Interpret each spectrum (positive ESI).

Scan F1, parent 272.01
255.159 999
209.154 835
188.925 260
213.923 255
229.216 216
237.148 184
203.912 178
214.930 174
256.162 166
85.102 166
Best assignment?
Unassigned. Eluted at 5.4 min.

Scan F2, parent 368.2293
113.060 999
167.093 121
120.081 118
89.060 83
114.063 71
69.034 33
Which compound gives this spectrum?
Low-mass fragments fit 120.081 C8H10N+, 113.060 C6H9O2+, 89.060 C4H9O2+. Eluted at 5.4 min.

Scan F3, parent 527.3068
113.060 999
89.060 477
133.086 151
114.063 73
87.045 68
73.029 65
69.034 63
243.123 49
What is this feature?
Low-mass fragments fit 113.060 C6H9O2+, 89.060 C4H9O2+, 87.045 C4H7O2+, 73.029 C3H5O2+, 69.034 C4H5O+. Commonly read as 89.060 (polyethylene glycol unit), though other structures fit. Eluted at 5.4 min.

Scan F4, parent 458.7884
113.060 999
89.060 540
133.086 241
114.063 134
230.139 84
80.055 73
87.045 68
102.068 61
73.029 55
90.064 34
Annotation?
Low-mass fragments fit 113.060 C6H9O2+, 89.060 C4H9O2+, 87.045 C4H7O2+, 73.029 C3H5O2+. Commonly read as 89.060 (polyethylene glycol unit), though other structures fit. Eluted at 5.4 min.

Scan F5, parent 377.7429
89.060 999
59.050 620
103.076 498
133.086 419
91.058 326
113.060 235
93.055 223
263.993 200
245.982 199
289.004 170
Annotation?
Low-mass fragments fit 113.060 C6H9O2+, 103.076 C5H11O2+, 93.055 C3H9O3+, 89.060 C4H9O2+, 59.050 C3H7O+. Commonly read as 89.060 (polyethylene glycol unit), though other structures fit. Eluted at 5.4 min.

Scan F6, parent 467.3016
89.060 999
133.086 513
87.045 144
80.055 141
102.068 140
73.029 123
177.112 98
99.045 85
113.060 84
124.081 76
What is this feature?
Low-mass fragments fit 113.060 C6H9O2+, 99.045 C5H7O2+, 89.060 C4H9O2+, 87.045 C4H7O2+, 73.029 C3H5O2+. Commonly read as 89.060 (polyethylene glycol unit), though other structures fit. Eluted at 5.4 min.

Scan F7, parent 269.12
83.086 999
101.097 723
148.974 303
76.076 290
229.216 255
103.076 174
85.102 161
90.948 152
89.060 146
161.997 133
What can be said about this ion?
Low-mass fragments fit 103.076 C5H11O2+, 101.097 C6H13O+, 89.060 C4H9O2+, 85.102 C6H13+, 83.086 C6H11+. Eluted at 5.4 min.

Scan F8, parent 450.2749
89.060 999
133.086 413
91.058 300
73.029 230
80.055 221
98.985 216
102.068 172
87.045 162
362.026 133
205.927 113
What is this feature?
Low-mass fragments fit 89.060 C4H9O2+, 87.045 C4H7O2+, 73.029 C3H5O2+. Commonly read as 89.060 (polyethylene glycol unit), though other structures fit. Eluted at 5.4 min.

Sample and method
Organism or sample type: Theonella swinhoei
MS platform: Q Exactive
Preparation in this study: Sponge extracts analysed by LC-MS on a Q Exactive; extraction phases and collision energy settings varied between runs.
Project: Theonella swinhoei (white chemotype)
